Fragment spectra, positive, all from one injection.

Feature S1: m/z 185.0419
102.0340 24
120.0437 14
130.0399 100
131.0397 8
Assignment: Ion formula C6H10NaO5+; adduct and structure open. This ion alone may not settle the call. Much of the strong signal is not assigned to this ion. Eluted at 0.3 min.

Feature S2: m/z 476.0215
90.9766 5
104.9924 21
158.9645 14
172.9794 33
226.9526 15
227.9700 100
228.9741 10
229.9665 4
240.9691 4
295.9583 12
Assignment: Reads as inorganic or metal-containing ion. Eluted at 0.3 min.

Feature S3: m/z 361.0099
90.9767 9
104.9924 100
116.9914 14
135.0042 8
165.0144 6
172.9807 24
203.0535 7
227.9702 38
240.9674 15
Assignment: Ranked ion formulas (unconfirmed): C8H14N2O10PS+ 0.17. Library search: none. Eluted at 0.3 min.

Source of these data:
Source given for the study: food metagenome
MS platform: maXis
Study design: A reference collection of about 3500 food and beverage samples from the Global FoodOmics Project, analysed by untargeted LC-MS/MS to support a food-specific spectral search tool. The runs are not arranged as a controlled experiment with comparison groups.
Material: food and beverage
Method: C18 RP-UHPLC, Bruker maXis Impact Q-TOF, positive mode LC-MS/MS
Extract: ethanol
Data set: Global Foodomics dataset 3500
